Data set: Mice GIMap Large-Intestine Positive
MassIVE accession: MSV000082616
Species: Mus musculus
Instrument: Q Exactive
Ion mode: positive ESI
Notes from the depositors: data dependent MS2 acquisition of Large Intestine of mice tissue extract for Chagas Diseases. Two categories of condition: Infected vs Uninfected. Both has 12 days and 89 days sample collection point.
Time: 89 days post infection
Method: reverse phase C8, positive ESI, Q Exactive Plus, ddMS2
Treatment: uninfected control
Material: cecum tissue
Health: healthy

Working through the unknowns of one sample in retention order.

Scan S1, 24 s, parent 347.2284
mz=56.0498 int=4 | mz=60.0446 int=14 = C2H6NO+ | mz=70.0651 int=7 = C4H8N+ | mz=72.0808 int=17 = C4H10N+ | mz=74.0600 int=6 = C3H8NO+ | mz=84.0443 int=9 = C4H6NO+ | mz=84.0807 int=100 = C5H10N+ | mz=85.0840 int=3 | mz=86.0963 int=55 = C5H12N+ | mz=87.0552 int=12 = C3H7N2O+ | mz=101.0709 int=3 | mz=101.1073 int=3 | mz=102.0548 int=4 | mz=128.1068 int=11 = C7H14NO+ | mz=129.1021 int=41 = C6H13N2O+ | mz=130.0497 int=4 = C5H8NO3+ | mz=130.0861 int=44 = C6H12NO2+ | mz=136.0616 int=4 | mz=137.0665 int=2 | mz=147.0763 int=5 = C5H11N2O3+ | mz=147.1126 int=54 = C6H15N2O2+ | mz=173.0944 int=2 | mz=173.1283 int=56 = C8H17N2O2+ | mz=175.1190 int=3 | mz=201.1232 int=7 = C9H17N2O3+ | mz=234.1445 int=5 = C9H20N3O4+ | mz=260.1971 int=2 | mz=347.2292 int=95 = C15H31N4O5+ precursor
Tentatively serylisoleucyllysine, CCC(C)C(NC(=O)C(N)CO)C(=O)NC(CCCCN)C(=O)O or a related isomer (C15H30N4O5, [M+H]+). Class: Polypeptides. (p = 0.52).
Ranked candidates for C15H30N4O5 [M+H]+: isoleucylseryllysine, CCC(C)C(N)C(=O)NC(CO)C(=O)NC(CCCCN)C(=O)O: 13%; Leu-Ser-Lys, CC(C)CC(N)C(=O)NC(CO)C(=O)NC(CCCCN)C(=O)O: 9%; serylisoleucyllysine, CCC(C)C(NC(=O)C(N)CO)C(=O)NC(CCCCN)C(=O)O: 6%; serylleucyllysine, CC(C)CC(NC(=O)C(N)CO)C(=O)NC(CCCCN)C(=O)O: 5%; something else: 67%

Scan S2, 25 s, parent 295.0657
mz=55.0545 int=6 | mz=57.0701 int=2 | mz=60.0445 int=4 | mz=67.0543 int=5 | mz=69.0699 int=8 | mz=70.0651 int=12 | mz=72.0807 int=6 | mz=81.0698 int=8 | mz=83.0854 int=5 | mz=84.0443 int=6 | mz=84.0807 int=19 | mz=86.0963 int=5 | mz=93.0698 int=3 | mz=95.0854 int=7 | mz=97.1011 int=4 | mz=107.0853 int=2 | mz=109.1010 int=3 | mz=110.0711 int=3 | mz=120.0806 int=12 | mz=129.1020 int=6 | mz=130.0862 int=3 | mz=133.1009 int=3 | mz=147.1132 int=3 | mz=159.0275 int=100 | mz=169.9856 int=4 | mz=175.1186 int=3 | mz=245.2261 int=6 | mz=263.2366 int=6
Fragments with one fitting formula: 84.0807 C5H10N+, 84.0443 C4H6NO+, 83.0854 C6H11+, 81.0698 C6H9+, 72.0807 C4H10N+, 70.0651 C4H8N+, 69.0699 C5H9+, 67.0543 C5H7+, 55.0545 C4H7+. Formula: undetermined. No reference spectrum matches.

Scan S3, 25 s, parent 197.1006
mz=55.0545 int=3 | mz=56.0497 int=4 | mz=60.0446 int=3 | mz=67.0543 int=7 | mz=69.0699 int=7 | mz=70.0651 int=15 = C4H8N+ | mz=72.0807 int=10 = C4H10N+ | mz=74.0964 int=2 | mz=83.0602 int=10 = C4H7N2+ | mz=84.0443 int=6 = C4H6NO+ | mz=84.0807 int=64 = C5H10N+ | mz=85.0647 int=6 | mz=85.0840 int=2 | mz=86.0963 int=28 = C5H12N+ | mz=93.0446 int=6 = C5H5N2+ | mz=95.0602 int=4 = C5H7N2+ | mz=110.0711 int=100 = C5H8N3+ (CH6NNaO2 lost) | mz=111.0743 int=3 | mz=129.1020 int=12 = C6H13N2O+ (HN2NaO lost) | mz=130.0861 int=12 | mz=136.0756 int=3 | mz=138.0659 int=2 | mz=144.9974 int=3 | mz=147.1125 int=8 | mz=156.0764 int=10 = C6H10N3O2+ (H4NNa lost) | mz=178.1336 int=8
Likely Arginine, NC(N)=NCCCC(N)C(=O)O (C6H14N4O2, [M+Na]+). A better scan would help confirm this. (p = 0.71).
Ranked candidates for C6H14N4O2 [M+Na]+: Arginine, NC(N)=NCCCC(N)C(=O)O: 71%; something else: 29%

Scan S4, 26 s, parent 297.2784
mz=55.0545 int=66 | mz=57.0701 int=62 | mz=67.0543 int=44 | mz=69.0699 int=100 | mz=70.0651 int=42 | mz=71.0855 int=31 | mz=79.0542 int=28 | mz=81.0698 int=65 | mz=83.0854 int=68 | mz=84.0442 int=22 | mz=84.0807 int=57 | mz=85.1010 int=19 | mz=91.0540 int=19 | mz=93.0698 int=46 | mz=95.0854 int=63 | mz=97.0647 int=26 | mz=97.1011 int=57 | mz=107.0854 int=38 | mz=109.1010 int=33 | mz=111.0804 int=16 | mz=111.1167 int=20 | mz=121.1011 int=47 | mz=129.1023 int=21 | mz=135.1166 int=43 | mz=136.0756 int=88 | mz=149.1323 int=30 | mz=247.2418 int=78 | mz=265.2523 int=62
Mass differences fit CH4O to 265.2523. Fragments with one fitting formula: 111.1167 C8H15+, 111.0804 C7H11O+, 109.1010 C8H13+, 97.1011 C7H13+, 97.0647 C6H9O+, 95.0854 C7H11+, 93.0698 C7H9+, 91.0540 C7H7+, 85.1010 C6H13+, 84.0807 C5H10N+, 84.0442 C4H6NO+, 83.0854 C6H11+, 81.0698 C6H9+, 79.0542 C6H7+, 71.0855 C5H11+, 70.0651 C4H8N+, 69.0699 C5H9+, 67.0543 C5H7+, 57.0701 C4H9+, 55.0545 C4H7+. Formula: undetermined. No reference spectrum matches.

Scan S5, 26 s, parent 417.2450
mz=60.0558 int=13 | mz=69.0699 int=3 = C5H9+ | mz=70.0651 int=44 = C4H8N+ | mz=72.0807 int=11 = C4H10N+ | mz=84.0443 int=17 = C4H6NO+ | mz=84.0807 int=15 = C5H10N+ | mz=86.0963 int=51 = C5H12N+ | mz=102.0548 int=8 = C4H8NO2+ | mz=110.0712 int=2 = C5H8N3+ | mz=112.0867 int=8 = C5H10N3+ | mz=115.0865 int=7 = C5H11N2O+ | mz=116.0704 int=19 = C5H10NO2+ | mz=129.0657 int=4 = C5H9N2O2+ | mz=129.1021 int=5 = C6H13N2O+ | mz=130.0862 int=2 = C6H12NO2+ | mz=130.0974 int=5 = C5H12N3O+ | mz=154.0608 int=3 = C6H8N3O2+ | mz=156.1129 int=2 = C7H14N3O+ | mz=158.0922 int=12 = C6H12N3O2+ | mz=175.1187 int=35 = C6H15N4O2+ | mz=197.1283 int=4 = C10H17N2O2+ | mz=215.1388 int=9 = C10H19N2O3+ | mz=227.1021 int=2 = C10H15N2O4+ | mz=269.1242 int=3 = C11H17N4O4+ | mz=288.2026 int=6 = C12H26N5O3+ | mz=382.2073 int=2 | mz=399.2355 int=2 = C17H31N6O5+ (H2O lost) | mz=417.2454 int=100 = C17H33N6O6+ precursor
Ion C17H33N6O6+, likely [M+H]+ of C17H32N6O6; structure open. Class: Polypeptides. (p = 0.99).
Ranked candidates for C17H32N6O6 [M+H]+: glutamylisoleucylarginine, CCC(C)C(NC(=O)C(N)CCC(=O)O)C(=O)NC(CCCN=C(N)N)C(=O)O: 30%; glutamylleucylarginine, CC(C)CC(NC(=O)C(N)CCC(=O)O)C(=O)NC(CCCN=C(N)N)C(=O)O: 3%; something else: 67%

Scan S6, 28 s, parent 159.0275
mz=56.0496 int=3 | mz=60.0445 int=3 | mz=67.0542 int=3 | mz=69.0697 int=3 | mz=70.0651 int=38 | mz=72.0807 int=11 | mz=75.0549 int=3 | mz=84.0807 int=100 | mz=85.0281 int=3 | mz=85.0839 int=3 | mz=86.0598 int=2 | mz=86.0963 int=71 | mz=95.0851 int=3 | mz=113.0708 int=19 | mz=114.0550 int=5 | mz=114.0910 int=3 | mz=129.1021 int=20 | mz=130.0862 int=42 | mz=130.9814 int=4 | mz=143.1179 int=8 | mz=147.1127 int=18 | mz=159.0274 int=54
Formula: undetermined. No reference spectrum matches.

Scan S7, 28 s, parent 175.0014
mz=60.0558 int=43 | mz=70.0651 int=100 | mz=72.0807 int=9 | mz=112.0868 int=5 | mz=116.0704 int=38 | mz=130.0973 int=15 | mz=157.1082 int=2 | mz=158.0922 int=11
Formula: undetermined. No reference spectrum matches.

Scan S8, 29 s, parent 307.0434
mz=56.0497 int=4 = C3H6N+ | mz=60.0446 int=5 = C2H6NO+ | mz=60.0556 int=2 | mz=67.0542 int=2 = C5H7+ | mz=70.0651 int=25 = C4H8N+ | mz=72.0808 int=6 = C4H10N+ | mz=74.0600 int=3 = C3H8NO+ | mz=83.0600 int=2 = C4H7N2+ | mz=84.0443 int=16 = C4H6NO+ | mz=84.0807 int=27 = C5H10N+ | mz=86.0963 int=10 | mz=102.0547 int=4 = C4H8NO2+ | mz=104.1067 int=2 | mz=110.0712 int=21 = C5H8N3+ | mz=116.0704 int=3 = C5H10NO2+ | mz=122.0712 int=2 = C6H8N3+ | mz=123.0434 int=2 = C7H7O2+ | mz=129.1020 int=8 | mz=130.0496 int=4 = C5H8NO3+ | mz=130.0859 int=3 | mz=136.0754 int=6 = C8H10NO+ | mz=147.1125 int=3 | mz=165.0546 int=3 | mz=175.0015 int=43 = C5H4KN4O+ | mz=175.0226 int=5 | mz=175.1193 int=4 | mz=182.0809 int=6 = C9H12NO3+ | mz=307.0429 int=100 = C10H12KN4O5+ precursor
Likely Inosine, O=c1nc[nH]c2c1ncn2C1OC(CO)C(O)C1O (C10H12N4O5, [M+K]+). This ion alone may not settle the call. (p = 0.76)
